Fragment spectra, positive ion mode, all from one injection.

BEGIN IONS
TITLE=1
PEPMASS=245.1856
86.0973 34 C5H12N+
87.1004 2
98.0689 3
99.0393 4
116.1053 3
129.1009 3 C6H13N2O+
132.1029 3 C6H14NO2+
185.1081 2
185.1267 3 C9H17N2O2+
191.1480 3
198.1311 3
199.1764 3
211.1313 10
212.1347 2
215.0940 2
217.0718 4
229.1373 4
245.1852 100 C12H25N2O3+ precursor
END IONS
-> [M+H]+ of C12H24N2O3; a weak lead is Leucylleucine, CC(C)CC(N)C(=O)NC(CC(C)C)C(=O)O or something close to it. Class: Carboxylic acids and derivatives. Estimated probability 0.61. tR 132 s.
Candidates for C12H24N2O3 [M+H]+, with the chance of each: Leucylleucine, CC(C)CC(N)C(=O)NC(CC(C)C)C(=O)O 0.17; H-Leu-Ile-OH, CCC(C)C(NC(=O)C(N)CC(C)C)C(=O)O 0.13; 2-(2-aminohexanoylamino)-4-methylpentanoic acid, CCCCC(N)C(=O)NC(CC(C)C)C(=O)O 0.11; H-Ile-Leu-OH, CCC(C)C(N)C(=O)NC(CC(C)C)C(=O)O 0.04; none of these 0.55

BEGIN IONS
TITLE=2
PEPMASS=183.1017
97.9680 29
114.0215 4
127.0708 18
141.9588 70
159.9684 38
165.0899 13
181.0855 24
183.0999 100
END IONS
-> Ion formula C10H15O3+; adduct and structure open. A better scan would help confirm this. tR 120 s.

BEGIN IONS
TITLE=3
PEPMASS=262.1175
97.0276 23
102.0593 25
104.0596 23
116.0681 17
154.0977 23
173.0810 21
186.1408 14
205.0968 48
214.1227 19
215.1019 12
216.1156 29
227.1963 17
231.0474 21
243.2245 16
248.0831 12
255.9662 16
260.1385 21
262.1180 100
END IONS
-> Best ion formula, uncertain: C13H16N3O3+. A better scan would help confirm this. tR 116 s.

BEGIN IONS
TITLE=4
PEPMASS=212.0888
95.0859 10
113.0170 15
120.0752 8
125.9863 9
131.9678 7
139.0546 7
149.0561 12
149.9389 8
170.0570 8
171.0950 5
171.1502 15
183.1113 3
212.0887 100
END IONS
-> Best ion formula, uncertain: C8H15NNaO4+. A better scan would help confirm this. tR 124 s.

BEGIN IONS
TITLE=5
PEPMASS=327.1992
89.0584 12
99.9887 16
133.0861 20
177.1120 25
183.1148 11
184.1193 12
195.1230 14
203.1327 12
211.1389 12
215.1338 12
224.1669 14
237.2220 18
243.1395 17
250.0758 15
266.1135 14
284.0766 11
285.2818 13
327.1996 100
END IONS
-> Tentatively heptaethylene glycol, OCCOCCOCCOCCOCCOCCOCCO (C14H30O8, [M+H]+). tR 135 s.

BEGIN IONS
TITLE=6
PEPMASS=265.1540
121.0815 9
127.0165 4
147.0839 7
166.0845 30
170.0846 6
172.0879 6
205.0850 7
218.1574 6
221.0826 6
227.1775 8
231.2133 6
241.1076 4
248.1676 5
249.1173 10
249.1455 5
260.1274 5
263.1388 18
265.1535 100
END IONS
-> Best ion formula, uncertain: C14H21N2O3+. A better scan would help confirm this. tR 130 s.

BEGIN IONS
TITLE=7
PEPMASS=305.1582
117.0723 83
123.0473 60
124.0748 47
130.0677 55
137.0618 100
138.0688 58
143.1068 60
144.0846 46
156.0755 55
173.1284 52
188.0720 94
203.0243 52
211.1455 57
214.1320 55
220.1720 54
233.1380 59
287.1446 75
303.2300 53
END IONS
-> Best ion formula, uncertain: C12H26NaO7+. This ion alone may not settle the call. Some main peaks are unassigned, so the spectrum may be mixed. tR 130 s.

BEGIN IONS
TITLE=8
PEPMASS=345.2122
115.0874 11 C5H11N2O+
132.1005 12
153.0512 12 C3H9N2O5+
158.0869 12
185.0811 85
186.1208 31
189.1249 12
212.1002 14
214.1187 99 C9H16N3O3+
215.1103 14
229.1196 14 C10H17N2O4+
246.1402 41
248.1745 11 C14H22N3O+
282.1794 16 C14H24N3O3+
312.1956 11
327.1989 39
328.1899 17
345.2154 100 C15H29N4O5+ precursor
END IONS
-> Best ion formula, uncertain: C15H29N4O5+. A better scan would help confirm this. Estimated probability 0.80. tR 129 s.

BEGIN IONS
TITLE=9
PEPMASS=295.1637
121.0643 12 C8H9O+
131.0647 14
136.0763 100 C8H10NO+
137.0797 9
187.1293 11
226.0682 10
253.1063 10
273.0754 18
279.0558 9
284.2072 17
293.1353 16
295.1637 69 C15H23N2O4+ precursor
END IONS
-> Ion C15H23N2O4+, likely [M+H]+ of C15H22N2O4; structure open. Estimated probability 0.81. tR 128 s.
Candidates for C15H22N2O4 [M+H]+, with the chance of each: H-Tyr-Leu-OH, CC(C)CC(NC(=O)C(N)Cc1ccc(O)cc1)C(=O)O 0.08; H-Leu-Tyr-OH, CC(C)CC(N)C(=O)NC(Cc1ccc(O)cc1)C(=O)O 0.03; none of these 0.89

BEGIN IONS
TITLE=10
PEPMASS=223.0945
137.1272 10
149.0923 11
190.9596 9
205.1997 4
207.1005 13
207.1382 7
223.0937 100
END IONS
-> Best ion formula, uncertain: C10H16NaO4+. A better scan would help confirm this. tR 119 s.

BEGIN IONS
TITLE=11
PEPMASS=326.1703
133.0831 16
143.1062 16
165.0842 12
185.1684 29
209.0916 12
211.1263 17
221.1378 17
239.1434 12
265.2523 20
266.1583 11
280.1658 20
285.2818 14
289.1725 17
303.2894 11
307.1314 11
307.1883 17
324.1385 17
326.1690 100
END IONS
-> Best ion formula, uncertain: C15H24N3O5+. A better scan would help confirm this. tR 128 s.

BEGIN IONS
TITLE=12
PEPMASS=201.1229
95.0856 19 C7H11+
97.0961 7
109.0965 19
140.1018 27
158.1178 100 C8H16NO2+
159.1204 20
167.0894 17
178.9694 15
183.1129 46 C9H15N2O2+
END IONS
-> Ion formula C9H17N2O3+; adduct and structure open. A better scan would help confirm this. Estimated probability 0.98. tR 126 s.

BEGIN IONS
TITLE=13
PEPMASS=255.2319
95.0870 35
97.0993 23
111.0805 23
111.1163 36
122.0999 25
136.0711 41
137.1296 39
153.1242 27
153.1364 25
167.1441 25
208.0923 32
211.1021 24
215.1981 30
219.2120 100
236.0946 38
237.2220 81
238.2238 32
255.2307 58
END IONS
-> Ion formula C16H31O2+; adduct and structure open. tR 122 s.

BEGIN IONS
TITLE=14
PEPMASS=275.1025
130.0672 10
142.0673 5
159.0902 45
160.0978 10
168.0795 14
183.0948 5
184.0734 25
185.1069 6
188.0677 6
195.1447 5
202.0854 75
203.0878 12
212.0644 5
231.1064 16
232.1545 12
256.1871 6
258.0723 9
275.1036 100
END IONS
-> Tentative formulas, best first: C14H15N2O4+ (43% of fragment height). If right, neutral C14H14N2O4, [M+H]+. Assuming C14H15N2O4+: assigned ions: 202.0854 C12H12NO2+, 185.1069 C12H13N2+, 168.0795 C12H10N+, 159.0902 C10H11N2+. tR 133 s.

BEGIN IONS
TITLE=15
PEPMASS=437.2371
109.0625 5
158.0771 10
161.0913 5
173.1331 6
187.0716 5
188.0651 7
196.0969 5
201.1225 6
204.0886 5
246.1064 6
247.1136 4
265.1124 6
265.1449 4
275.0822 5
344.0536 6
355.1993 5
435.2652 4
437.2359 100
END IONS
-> Best ion formula, uncertain: C18H38NaO10+. This ion alone may not settle the call. tR 135 s.

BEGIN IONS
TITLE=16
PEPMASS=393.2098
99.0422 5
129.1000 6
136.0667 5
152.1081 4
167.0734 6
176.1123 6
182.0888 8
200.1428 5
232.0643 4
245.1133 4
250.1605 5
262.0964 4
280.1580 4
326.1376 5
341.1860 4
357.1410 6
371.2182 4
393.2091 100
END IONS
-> Ion formula C16H34NaO9+; adduct and structure open. This ion alone may not settle the call. tR 135 s.

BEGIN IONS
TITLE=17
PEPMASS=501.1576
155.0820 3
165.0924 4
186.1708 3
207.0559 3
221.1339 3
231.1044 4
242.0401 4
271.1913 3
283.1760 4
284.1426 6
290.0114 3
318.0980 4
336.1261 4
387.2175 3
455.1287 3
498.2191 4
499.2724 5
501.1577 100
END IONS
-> Best ion formula, uncertain: C20H30NaO13+. A better scan would help confirm this. tR 132 s.

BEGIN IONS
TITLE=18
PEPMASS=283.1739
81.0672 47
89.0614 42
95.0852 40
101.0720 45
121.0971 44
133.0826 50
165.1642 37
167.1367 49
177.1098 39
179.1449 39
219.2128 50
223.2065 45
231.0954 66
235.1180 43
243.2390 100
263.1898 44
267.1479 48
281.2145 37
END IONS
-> Low-mass fragments fit 165.1642 C12H21+, 101.0720 C4H9N2O+, 95.0852 C7H11+. tR 128 s.

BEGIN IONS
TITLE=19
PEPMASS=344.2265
89.0581 11
118.0810 6
133.0842 28
163.0731 21
175.1180 8
177.1142 12
199.0973 7
200.1362 8
214.1203 12
215.1073 17
231.0976 6
246.1176 7
246.1405 6
247.1260 17
286.1605 6
292.1775 8
327.1998 100 C14H31O8+
328.1957 12 C13H30NO8+
END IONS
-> Tentatively heptaethylene glycol, OCCOCCOCCOCCOCCOCCOCCO (C14H30O8, [M+NH4]+). A better scan would help confirm this. Estimated probability 0.56. tR 139 s.
Candidates for C14H30O8 [M+NH4]+, with the chance of each: heptaethylene glycol, OCCOCCOCCOCCOCCOCCOCCO 0.56; none of these 0.44

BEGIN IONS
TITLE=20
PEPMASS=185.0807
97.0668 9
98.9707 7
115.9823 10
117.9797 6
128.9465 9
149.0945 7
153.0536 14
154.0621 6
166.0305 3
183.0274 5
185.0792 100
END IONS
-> Ion C9H13O4+, likely [M+H]+ of C9H12O4; structure open. tR 131 s.

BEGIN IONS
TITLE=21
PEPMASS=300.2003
97.0980 7
133.0847 10 C6H13O3+
135.1178 6 C10H15+
171.1424 7
177.1118 7
182.0771 9
185.1245 8
186.1328 6
189.1283 8
207.1089 8
239.0900 7
239.2400 7
254.1183 8
258.0849 9
258.2490 10
283.1752 100 C12H27O7+
284.1748 17
300.2044 15 C12H30NO7+ precursor
END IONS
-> Likely Hexaethylene glycol, OCCOCCOCCOCCOCCOCCO (C12H26O7, [M+NH4]+). Class: Organooxygen compounds. A better scan would help confirm this. Estimated probability 0.89. tR 126 s.
Candidates for C12H26O7 [M+NH4]+, with the chance of each: Hexaethylene glycol, OCCOCCOCCOCCOCCOCCO 0.89; none of these 0.11

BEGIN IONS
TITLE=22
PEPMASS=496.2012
125.0558 14
128.0426 12
133.0567 14
178.0601 14
180.7868 11
185.0808 100 C9H13O4+
186.0803 13
210.0856 11
212.0595 11
228.1025 19 C14H14NO2+
237.1623 15 C18H21+
243.1008 14 C15H15O3+
251.1303 13
255.0762 12
255.2333 12 C16H31O2+
289.1041 14
347.1295 27
364.1622 13 C15H26NO9+
END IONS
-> Best ion formula, uncertain: C20H34NO13+. Estimated probability 0.61. tR 137 s.

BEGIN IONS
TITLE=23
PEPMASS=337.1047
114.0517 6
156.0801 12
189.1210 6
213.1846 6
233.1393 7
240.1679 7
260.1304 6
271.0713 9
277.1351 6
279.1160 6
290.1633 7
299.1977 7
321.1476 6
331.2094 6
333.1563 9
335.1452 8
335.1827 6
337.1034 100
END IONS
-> Best ion formula, uncertain: C18H18NaO5+. This ion alone may not settle the call. tR 124 s.

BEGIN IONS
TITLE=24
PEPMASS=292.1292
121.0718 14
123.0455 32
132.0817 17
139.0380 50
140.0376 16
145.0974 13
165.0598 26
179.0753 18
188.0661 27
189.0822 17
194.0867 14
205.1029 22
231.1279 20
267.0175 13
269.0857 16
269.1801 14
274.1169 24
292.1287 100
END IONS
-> Ion formula C14H18N3O4+; adduct and structure open. A better scan would help confirm this. tR 117 s.

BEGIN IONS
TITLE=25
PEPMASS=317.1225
149.0584 34 C9H9O2+
173.1217 21
178.0636 32
182.0580 50
185.0847 17
187.1070 37
194.0598 59
195.0655 28
197.0810 66 C10H13O4+
201.1231 20
209.0822 100 C11H13O4+
227.0932 59
235.0945 48 C13H15O4+
251.0854 18
263.0899 32 C14H15O5+
281.1016 34 C14H17O6+
299.1151 23
300.1125 17
END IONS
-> Best ion formula, uncertain: C14H21O8+. Estimated probability 0.81. tR 135 s.

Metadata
Source: Homo sapiens
Instrument: maXis
Preparation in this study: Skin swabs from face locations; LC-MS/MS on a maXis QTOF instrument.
Treatment: Colgate facial cleanser
Time: day 14, 88 hours after use
Material: facial skin swab
Project: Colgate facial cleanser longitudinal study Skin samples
